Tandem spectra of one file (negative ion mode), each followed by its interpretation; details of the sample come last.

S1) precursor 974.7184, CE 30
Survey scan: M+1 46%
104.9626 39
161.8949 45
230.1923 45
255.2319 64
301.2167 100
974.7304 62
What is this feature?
Best ion formula, uncertain: C57H101NO9P-. This scan alone may not settle the call. Confidence 0.70. Observed at 1047 s.
Assigned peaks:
230.1923 = C16H24N-
255.2319 = C16H31O2-
301.2167 = C20H29O2-
974.7304 = precursor
Chance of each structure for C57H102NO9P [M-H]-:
CCC=CCC=CCC=CCC=CCC=CCCCC(=O)OCC(COP(=O)(O)OCCNC(=O)CCCCCCC)OC(=O)CCCCCCCCCCCCCCCCCCCCCCC, p=10%
CCC=CCC=CCC=CCC=CCC=CCCCC(=O)OCC(COP(=O)(O)OCCNC(=O)CCCCC)OC(=O)CCCCCCCCCCCCCCCCCCCCCCCCC, p=4%
CCC=CCC=CCC=CCC=CCC=CCCCC(=O)OCC(COP(=O)(O)OCCNC(=O)CCCCCCCCC)OC(=O)CCCCCCCCCCCCCCCCCCCCC, p=4%
not listed, p=82%

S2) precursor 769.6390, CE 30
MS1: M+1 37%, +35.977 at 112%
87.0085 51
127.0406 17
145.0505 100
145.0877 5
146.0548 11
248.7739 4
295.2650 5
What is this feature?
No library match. No confident formula. Observed at 1036 s.

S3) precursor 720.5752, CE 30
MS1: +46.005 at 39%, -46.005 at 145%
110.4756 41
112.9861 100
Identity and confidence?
The ion is C41H77F3NO5-. Class: Sphingolipids. This ion alone may not settle the call. Confidence 0.98. Observed at 1073 s.
Assigned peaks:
112.9861 = C2F3O2-

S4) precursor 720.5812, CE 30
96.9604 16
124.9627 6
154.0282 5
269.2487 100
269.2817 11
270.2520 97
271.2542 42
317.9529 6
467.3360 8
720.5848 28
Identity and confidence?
The ion is C40H81NO7P-. What was isolated is the M+2 isotope of that ion. Observed at 1031 s.

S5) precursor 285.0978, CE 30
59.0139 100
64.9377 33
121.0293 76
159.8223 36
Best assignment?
C13H17O7-; most likely C13H18O7 as [M-H]-. No structure assigned. Confidence 0.75. Observed at 1100 s.
Assigned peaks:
59.0139 = C2H3O2-
121.0293 = C7H5O2-

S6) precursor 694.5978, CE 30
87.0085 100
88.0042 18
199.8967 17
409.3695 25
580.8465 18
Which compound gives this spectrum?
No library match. No confident formula. The spectrum may be mixed. Observed at 1068 s.

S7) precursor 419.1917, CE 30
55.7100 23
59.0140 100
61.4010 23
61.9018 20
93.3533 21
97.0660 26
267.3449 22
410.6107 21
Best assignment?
Best ion formula, uncertain: C19H31O10-. Much of the strong signal is not assigned to this ion. The spectrum may be mixed. Observed at 1106 s.

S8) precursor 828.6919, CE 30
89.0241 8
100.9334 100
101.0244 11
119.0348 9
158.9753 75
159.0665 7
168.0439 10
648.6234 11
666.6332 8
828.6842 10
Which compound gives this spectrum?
Best ion formula, uncertain: C48H94NO9-. Much of the strong signal is not assigned to this ion. The spectrum may be mixed. Observed at 1075 s.

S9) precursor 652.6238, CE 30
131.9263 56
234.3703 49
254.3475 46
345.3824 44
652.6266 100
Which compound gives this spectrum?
The ion is C41H82NO4-. This scan alone may not settle the call. Much of the strong signal is not assigned to this ion. The spectrum may be mixed. Observed at 1127 s.

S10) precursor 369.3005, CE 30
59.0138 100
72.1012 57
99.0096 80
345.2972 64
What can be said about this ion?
C22H41O4-; most likely C22H42O4 as [M-H]-. No structure assigned. This scan alone may not settle the call. Confidence 0.73. The spectrum may be mixed. Observed at 1116 s.
Assigned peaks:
59.0138 = C2H3O2-
99.0096 = C4H3O3-

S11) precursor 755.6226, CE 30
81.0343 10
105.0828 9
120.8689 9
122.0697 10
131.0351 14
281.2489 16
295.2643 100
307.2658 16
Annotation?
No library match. No confident formula. Observed at 1038 s.

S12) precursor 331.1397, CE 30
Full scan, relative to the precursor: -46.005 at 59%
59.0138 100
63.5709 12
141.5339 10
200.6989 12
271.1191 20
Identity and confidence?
The ion is C15H23O8-. Confidence 0.98. Observed at 1068 s.
Assigned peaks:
59.0138 = C2H3O2-
271.1191 = C13H19O6- (loss of C2H4O2)

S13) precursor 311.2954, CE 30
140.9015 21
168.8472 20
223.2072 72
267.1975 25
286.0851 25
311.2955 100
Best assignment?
Best ion formula, uncertain: C20H39O2-. The spectrum may be mixed. Observed at 1115 s.

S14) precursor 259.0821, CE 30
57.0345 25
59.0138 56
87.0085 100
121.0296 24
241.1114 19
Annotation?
C11H15O7-; most likely C11H16O7 as [M-H]-. No structure assigned. Confidence 0.71. The spectrum may be mixed. Observed at 1115 s.
Assigned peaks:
57.0345 = C3H5O-
59.0138 = C2H3O2-
87.0085 = C3H3O3-
121.0296 = C7H5O2-
Chance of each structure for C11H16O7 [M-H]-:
CC(=O)C1(O)OC(C)C(O)(C(C)=O)C1(O)C(C)=O, p=18%
CC(=O)OC1C(C)OC(O)(C(C)=O)C1(O)C(C)=O, p=11%
not listed, p=71%

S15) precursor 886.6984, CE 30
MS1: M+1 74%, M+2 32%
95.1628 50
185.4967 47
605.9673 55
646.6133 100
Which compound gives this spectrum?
The ion is C50H96NO11-. This scan alone may not settle the call. Much of the strong signal is not assigned to this ion. Observed at 1081 s.

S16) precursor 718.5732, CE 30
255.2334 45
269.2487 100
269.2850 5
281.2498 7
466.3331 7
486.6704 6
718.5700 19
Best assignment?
Best ion formula, uncertain: C40H81NO7P-. Class: Glycerophospholipids. Confidence 0.65. The spectrum may be mixed. Observed at 1044 s.
Assigned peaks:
255.2334 = C16H31O2-
269.2487 = C17H33O2-
269.2850 = C18H37O-
718.5700 = precursor

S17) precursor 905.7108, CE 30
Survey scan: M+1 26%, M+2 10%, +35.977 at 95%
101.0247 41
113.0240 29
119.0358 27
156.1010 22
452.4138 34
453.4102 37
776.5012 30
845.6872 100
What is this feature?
Best ion formula, uncertain: C50H98NO12-. What was isolated is the M+1 isotope of that ion. Observed at 1039 s.

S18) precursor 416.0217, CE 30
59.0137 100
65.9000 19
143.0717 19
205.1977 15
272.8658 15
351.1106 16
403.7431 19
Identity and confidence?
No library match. Tentative formulas, best first: C14H14N3O8S2- 0.11. The spectrum may be mixed. Observed at 1155 s.

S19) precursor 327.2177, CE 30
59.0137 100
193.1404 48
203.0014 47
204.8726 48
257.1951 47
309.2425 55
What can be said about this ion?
Best ion formula, uncertain: C18H31O5-. This ion alone may not settle the call. The spectrum may be mixed. Observed at 1123 s.

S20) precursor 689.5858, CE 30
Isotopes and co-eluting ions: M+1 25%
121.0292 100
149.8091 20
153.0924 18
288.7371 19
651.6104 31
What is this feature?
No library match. No confident formula. Observed at 1087 s.

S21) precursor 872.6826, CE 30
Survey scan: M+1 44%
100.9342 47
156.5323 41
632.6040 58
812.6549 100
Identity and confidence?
Best ion formula, uncertain: C49H94NO11-. Observed at 1054 s.

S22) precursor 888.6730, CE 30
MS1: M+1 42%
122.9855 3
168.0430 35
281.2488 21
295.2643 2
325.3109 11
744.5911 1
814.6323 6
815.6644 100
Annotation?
Best ion formula, uncertain: C49H95NO10P-. Observed at 1046 s.

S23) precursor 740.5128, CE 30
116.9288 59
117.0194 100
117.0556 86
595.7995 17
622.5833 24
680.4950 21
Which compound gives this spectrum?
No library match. No confident formula. Observed at 1036 s.

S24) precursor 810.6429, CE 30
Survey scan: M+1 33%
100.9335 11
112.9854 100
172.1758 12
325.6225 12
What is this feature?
Best ion formula, uncertain: C45H89NNaO9-. This ion alone may not settle the call. Confidence 0.60. Observed at 1130 s.
Assigned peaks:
112.9854 = C2H2NaO4-

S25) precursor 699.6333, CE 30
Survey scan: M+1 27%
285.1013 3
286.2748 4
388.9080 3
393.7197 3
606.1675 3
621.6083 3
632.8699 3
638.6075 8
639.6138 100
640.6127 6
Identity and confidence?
The ion is C42H84NO6-. What was isolated is the M+1 isotope of that ion. Observed at 1094 s.

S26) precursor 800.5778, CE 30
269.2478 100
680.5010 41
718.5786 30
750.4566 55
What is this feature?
Best ion formula, uncertain: C44H83NO9P-. This ion alone may not settle the call. Confidence 0.56. Observed at 1033 s.
Assigned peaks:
269.2478 = C17H33O2-
680.5010 = C39H71NO6P-

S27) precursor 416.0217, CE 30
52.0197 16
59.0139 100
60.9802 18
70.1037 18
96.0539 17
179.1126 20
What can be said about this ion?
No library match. No confident formula. The spectrum may be mixed. Observed at 1123 s.

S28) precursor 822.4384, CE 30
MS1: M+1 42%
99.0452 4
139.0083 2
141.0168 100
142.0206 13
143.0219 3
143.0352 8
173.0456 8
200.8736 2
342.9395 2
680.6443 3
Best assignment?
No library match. No confident formula. Observed at 1151 s.

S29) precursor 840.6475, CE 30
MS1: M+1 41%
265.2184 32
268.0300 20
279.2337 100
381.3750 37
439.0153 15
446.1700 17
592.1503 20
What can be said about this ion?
Best ion formula, uncertain: C48H91NO8P-. Observed at 1134 s.
Assigned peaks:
279.2337 = C18H31O2-

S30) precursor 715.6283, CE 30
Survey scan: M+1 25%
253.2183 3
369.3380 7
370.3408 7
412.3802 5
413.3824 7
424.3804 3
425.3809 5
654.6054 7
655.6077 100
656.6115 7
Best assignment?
The ion is C42H84NO7-. What was isolated is the M+1 isotope of that ion. Observed at 1038 s.

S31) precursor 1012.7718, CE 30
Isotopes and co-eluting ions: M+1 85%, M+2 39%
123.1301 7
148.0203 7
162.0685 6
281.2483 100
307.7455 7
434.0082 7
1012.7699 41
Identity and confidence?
Best ion formula, uncertain: C61H107NO8P-. Confidence 0.51. Observed at 1125 s.
Assigned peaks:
281.2483 = C18H33O2-
1012.7699 = precursor
Chance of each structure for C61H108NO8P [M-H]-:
CCCCC=CCCCCCCCCCCC=COCC(COP(=O)(O)OCCNC(=O)CCCC=CCC=CCC=CCC=CCCCCC)OC(=O)CCCCC=CCCCCCCCCCCC, p=10%
CCCCCC=CCC=CCC=CCC=CCCCC(=O)NCCOP(=O)(O)OCC(COC=CCCCCCCCCC=CCCCCCC)OC(=O)CCCCC=CCCCCCCCCCCC, p=4%
CCCCCC=CCC=CCC=CCC=CCCCC(=O)NCCOP(=O)(O)OCC(COC=CCCCCCCC=CCCCCCCCC)OC(=O)CCCCC=CCCCCCCCCCCC, p=4%
not listed, p=82%

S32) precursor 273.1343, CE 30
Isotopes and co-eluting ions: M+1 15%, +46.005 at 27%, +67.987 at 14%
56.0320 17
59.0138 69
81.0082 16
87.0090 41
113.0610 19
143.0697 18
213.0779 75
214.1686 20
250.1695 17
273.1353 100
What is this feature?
The ion is C13H21O6-. Observed at 1084 s.

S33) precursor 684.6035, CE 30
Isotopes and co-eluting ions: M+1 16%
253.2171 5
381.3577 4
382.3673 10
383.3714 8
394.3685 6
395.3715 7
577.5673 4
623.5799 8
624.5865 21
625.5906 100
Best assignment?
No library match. Tentative formulas, best first: C43H78N3O3- 0.50. Top candidate: [M-H]- of C43H79N3O3. Assuming C43H78N3O3-: fragment formulas: 394.3685 C25H48NO2-, 253.2171 C16H29O2-. Observed at 1035 s.

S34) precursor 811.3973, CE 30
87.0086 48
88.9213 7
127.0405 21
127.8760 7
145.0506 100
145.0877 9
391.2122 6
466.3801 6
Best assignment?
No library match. No confident formula. The spectrum may be mixed. Observed at 1123 s.

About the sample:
Mass spectrometer: Thermo Orbitrap ID-X Tribrid
Preparation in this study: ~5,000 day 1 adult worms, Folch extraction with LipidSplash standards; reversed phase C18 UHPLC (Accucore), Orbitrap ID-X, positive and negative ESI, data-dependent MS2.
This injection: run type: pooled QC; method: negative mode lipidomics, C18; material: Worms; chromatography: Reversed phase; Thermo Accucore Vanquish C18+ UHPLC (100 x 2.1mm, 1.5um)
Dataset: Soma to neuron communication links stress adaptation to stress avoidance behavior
